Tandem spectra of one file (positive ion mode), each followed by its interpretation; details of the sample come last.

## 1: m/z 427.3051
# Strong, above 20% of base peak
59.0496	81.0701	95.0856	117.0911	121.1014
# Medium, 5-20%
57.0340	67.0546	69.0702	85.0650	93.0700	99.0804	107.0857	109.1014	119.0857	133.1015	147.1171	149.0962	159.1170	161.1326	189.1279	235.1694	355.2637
Peaks explained: 117.0911 C6H13O2+, 81.0701 C6H9+, 59.0496 C3H7O+. Ion C24H43O6+, likely [M+H]+ of C24H42O6; structure open. Elutes at 276 s.

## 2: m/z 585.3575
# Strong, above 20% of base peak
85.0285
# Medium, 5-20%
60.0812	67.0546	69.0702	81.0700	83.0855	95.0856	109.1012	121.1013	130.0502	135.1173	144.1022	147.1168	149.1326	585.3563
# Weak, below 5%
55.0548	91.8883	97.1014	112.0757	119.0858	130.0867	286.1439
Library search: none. No confident formula. Fragments with one fitting formula: 130.0502 C5H8NO3+, 85.0285 C4H5O2+, 81.0700 C6H9+. Often a marker: 85.0285 (the acylcarnitine marker); isomers are possible. Elutes at 279 s.

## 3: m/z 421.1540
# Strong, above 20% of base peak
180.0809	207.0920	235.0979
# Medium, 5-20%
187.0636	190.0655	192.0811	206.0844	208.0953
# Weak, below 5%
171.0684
Main product ions: 235.0979 C14H11N4+, 207.0920 C14H11N2+, 187.0636 C8H12ClN2O+, 180.0809 C13H10N+. [M+H]+ of C22H21ClN6O; probably Losartan Carboxaldehyde, CCCCc1nc(Cl)c(C=O)n1Cc1ccc(-c2ccccc2-c2nn[nH]n2)cc1 or a near isomer. Elutes at 284 s.
Chance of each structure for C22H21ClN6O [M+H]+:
  Losartan Carboxaldehyde, CCCCc1nc(Cl)c(C=O)n1Cc1ccc(-c2ccccc2-c2nn[nH]n2)cc1 (0.12)
  something else (0.88)
